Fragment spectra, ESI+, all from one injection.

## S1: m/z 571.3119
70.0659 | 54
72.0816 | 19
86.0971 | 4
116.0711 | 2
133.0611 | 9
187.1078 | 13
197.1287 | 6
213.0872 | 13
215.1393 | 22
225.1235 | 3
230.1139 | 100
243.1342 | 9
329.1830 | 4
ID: Low-mass fragments fit 72.0816 C4H10N+, 70.0659 C4H8N+. Retention 145 s.

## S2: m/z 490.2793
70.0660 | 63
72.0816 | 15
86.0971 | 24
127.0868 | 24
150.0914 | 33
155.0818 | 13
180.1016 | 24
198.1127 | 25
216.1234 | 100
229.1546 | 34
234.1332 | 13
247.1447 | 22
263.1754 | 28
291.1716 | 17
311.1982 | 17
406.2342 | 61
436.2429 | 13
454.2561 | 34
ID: Low-mass fragments fit 155.0818 C7H11N2O2+, 127.0868 C6H11N2O+, 86.0971 C5H12N+, 72.0816 C4H10N+, 70.0660 C4H8N+. Retention 150 s.

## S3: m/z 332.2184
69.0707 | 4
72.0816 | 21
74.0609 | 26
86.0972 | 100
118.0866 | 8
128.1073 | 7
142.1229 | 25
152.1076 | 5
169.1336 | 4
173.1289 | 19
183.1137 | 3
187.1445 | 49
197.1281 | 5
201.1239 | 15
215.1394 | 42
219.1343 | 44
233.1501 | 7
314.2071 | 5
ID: Tentatively Ile-Thr-Val, CCC(C)C(N)C(=O)NC(C(=O)NC(C(=O)O)C(C)C)C(C)O or a related isomer (C15H29N3O5, [M+H]+). Likely class: Polypeptides. Retention 151 s.
Peak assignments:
- m/z 314.2071 C15H28N3O4+ (loss of H2O)
- m/z 233.1501 C10H21N2O4+ (loss of C5H9NO)
- m/z 219.1343 C9H19N2O4+
- m/z 215.1394 C10H19N2O3+
- m/z 201.1239 C9H17N2O3+
- m/z 197.1281 C10H17N2O2+
- m/z 187.1445 C9H19N2O2+
- m/z 173.1289 C8H17N2O2+
- m/z 169.1336 C9H17N2O+
- m/z 152.1076 C9H14NO+
- m/z 142.1229 C8H16NO+
- m/z 128.1073 C7H14NO+
- m/z 118.0866 C5H12NO2+
- m/z 86.0972 C5H12N+
- m/z 74.0609 C3H8NO+
- m/z 72.0816 C4H10N+
- m/z 69.0707 C5H9+
Possible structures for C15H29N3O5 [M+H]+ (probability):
- 41% Ile-Thr-Val, CCC(C)C(N)C(=O)NC(C(=O)NC(C(=O)O)C(C)C)C(C)O
- 7% Leu-Thr-Val, CC(C)CC(N)C(=O)NC(C(=O)NC(C(=O)O)C(C)C)C(C)O
- 52% not listed

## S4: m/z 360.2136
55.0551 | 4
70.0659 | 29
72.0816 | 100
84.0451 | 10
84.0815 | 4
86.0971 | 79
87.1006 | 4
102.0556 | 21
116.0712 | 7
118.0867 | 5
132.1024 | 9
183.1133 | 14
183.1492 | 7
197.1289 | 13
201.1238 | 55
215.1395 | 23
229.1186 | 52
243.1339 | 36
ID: Ion C16H30N3O6+, likely [M+H]+ of C16H29N3O6; structure open. Retention 154 s.
Peak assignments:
- m/z 243.1339 C11H19N2O4+
- m/z 229.1186 C10H17N2O4+
- m/z 215.1395 C10H19N2O3+
- m/z 201.1238 C9H17N2O3+
- m/z 197.1289 C10H17N2O2+
- m/z 183.1492 C10H19N2O+
- m/z 183.1133 C9H15N2O2+
- m/z 132.1024 C6H14NO2+
- m/z 118.0867 C5H12NO2+
- m/z 116.0712 C5H10NO2+
- m/z 102.0556 C4H8NO2+
- m/z 86.0971 C5H12N+
- m/z 84.0451 C4H6NO+
- m/z 72.0816 C4H10N+
- m/z 70.0659 C4H8N+
Possible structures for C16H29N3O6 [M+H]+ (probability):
- 7% Val-Glu-Ile, CCC(C)C(NC(=O)C(CCC(=O)O)NC(=O)C(N)C(C)C)C(=O)O
- 3% Glu-Val-Ile, CCC(C)C(NC(=O)C(NC(=O)C(N)CCC(=O)O)C(C)C)C(=O)O
- 90% not listed

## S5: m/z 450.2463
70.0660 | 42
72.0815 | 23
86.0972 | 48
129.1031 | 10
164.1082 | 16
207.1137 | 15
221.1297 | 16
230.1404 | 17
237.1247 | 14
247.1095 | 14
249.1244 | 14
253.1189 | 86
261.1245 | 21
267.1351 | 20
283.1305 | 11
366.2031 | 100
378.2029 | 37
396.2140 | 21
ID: Reads as magnesium adduct ion (MgC18H39N4O5Cl+). Retention 152 s.

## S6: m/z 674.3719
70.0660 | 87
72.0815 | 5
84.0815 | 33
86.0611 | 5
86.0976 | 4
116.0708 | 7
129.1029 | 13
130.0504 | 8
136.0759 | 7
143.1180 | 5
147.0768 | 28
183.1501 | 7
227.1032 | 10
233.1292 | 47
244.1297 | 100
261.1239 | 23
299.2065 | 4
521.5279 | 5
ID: Low-mass fragments fit 147.0768 C5H11N2O3+, 143.1180 C7H15N2O+, 136.0759 C8H10NO+, 130.0504 C5H8NO3+, 129.1029 C6H13N2O+, 116.0708 C5H10NO2+, 84.0815 C5H10N+, 72.0815 C4H10N+, 70.0660 C4H8N+. Retention 152 s.

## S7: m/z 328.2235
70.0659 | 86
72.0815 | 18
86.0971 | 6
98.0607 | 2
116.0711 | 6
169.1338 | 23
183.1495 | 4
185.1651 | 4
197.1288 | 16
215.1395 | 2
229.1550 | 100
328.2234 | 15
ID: Tentatively Diprotin B, CC(C)CC(NC(=O)C1CCCN1C(=O)C(N)C(C)C)C(=O)O or a related isomer (C16H29N3O4, [M+H]+). Likely class: Carboxylic acids and derivatives. Retention 149 s.
Peak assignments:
- m/z 328.2234 C16H30N3O4+ (precursor)
- m/z 229.1550 C11H21N2O3+ (loss of C5H9NO)
- m/z 197.1288 C10H17N2O2+
- m/z 169.1338 C9H17N2O+
- m/z 116.0711 C5H10NO2+
- m/z 86.0971 C5H12N+
- m/z 72.0815 C4H10N+
- m/z 70.0659 C4H8N+
Possible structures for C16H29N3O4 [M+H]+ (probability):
- 30% Diprotin B, CC(C)CC(NC(=O)C1CCCN1C(=O)C(N)C(C)C)C(=O)O
- 11% CCC(C)C(NC(=O)C1CCCN1C(=O)C(N)C(C)C)C(=O)O
- 59% not listed

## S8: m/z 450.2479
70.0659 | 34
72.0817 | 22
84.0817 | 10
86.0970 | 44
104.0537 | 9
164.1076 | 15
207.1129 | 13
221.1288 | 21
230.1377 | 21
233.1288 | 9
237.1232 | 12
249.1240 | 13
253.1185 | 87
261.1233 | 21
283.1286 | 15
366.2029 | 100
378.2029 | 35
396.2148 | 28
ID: Low-mass fragments fit 164.1076 C10H14NO+, 86.0970 C5H12N+, 84.0817 C5H10N+, 72.0817 C4H10N+, 70.0659 C4H8N+. Retention 146 s.

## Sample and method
Instrument: Q Exactive
Study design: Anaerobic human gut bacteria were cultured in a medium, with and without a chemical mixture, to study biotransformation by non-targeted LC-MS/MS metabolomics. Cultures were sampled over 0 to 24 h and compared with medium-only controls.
Extract: methanol-water 1:1
Time: 24 h
Method: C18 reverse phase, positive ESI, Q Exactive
Treatment: chemical mixture added
Run type: medium control
Data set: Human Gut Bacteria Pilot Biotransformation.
